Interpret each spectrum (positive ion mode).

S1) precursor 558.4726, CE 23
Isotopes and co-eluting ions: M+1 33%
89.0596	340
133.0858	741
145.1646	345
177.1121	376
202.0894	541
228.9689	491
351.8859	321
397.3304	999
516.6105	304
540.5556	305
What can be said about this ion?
Best ion formula, uncertain: C32H64NO6+. Retention 675 s.

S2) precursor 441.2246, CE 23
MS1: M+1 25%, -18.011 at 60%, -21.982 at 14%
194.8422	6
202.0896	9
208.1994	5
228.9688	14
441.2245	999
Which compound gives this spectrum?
Best ion formula, uncertain: C24H34NaO6+. Another ion of the same compound would help confirm this. Retention 673 s.

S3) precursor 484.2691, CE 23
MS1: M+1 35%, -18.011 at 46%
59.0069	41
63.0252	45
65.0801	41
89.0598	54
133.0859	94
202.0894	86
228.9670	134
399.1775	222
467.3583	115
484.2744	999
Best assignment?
No confident formula. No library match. Retention 672 s.

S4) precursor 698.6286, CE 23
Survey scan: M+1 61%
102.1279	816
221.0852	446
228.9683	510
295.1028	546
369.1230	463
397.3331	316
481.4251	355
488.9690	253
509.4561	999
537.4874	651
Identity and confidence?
Best ion formula, uncertain: C42H84NO6+. This scan alone may not settle the call. Retention 671 s.

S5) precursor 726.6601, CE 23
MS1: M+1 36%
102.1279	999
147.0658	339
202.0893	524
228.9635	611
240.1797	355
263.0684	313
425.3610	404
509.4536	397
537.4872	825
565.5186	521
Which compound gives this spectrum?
The ion is C44H88NO6+. Likely class: Glycerolipids. This scan alone may not settle the call. Estimated probability 0.93. Retention 672 s.
Assigned peaks: 147.0658 = C6H11O4+ | 425.3610 = C26H49O4+ | 537.4872 = C34H65O4+ | 565.5186 = C36H69O4+

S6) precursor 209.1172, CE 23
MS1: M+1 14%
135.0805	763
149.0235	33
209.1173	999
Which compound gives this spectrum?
C12H17O3+; most likely C12H16O3 as [M+H]+. No structure assigned. Estimated probability 0.84. Retention 676 s.
Assigned peaks: 135.0805 = C9H11O+ (loss of C3H6O2) | 209.1173 = C12H17O3+ (precursor)

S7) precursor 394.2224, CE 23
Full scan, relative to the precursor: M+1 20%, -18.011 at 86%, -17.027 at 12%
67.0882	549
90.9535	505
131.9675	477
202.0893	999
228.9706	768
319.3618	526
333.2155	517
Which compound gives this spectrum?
Best ion formula, uncertain: C21H32NO6+. This scan alone may not settle the call. Retention 674 s.

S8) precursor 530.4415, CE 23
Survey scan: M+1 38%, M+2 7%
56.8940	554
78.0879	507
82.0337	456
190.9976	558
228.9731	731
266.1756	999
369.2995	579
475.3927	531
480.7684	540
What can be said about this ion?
Best ion formula, uncertain: C30H60NO6+. Some main peaks are unassigned, so the spectrum may be mixed. Retention 674 s.

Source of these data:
Source: Homo sapiens
Mass spectrometer: Thermo Orbitrap Exploris 240
Sample: time: 24 hours post infection; treatment: HCMV infection (TB40/E-GFP); strain: HFF-hTERT fibroblasts; material: cultured fibroblast cells; chromatography: Reversed phase; Phenomenex Kinetex C18 (100 x 2.1mm,2.6um)
Title: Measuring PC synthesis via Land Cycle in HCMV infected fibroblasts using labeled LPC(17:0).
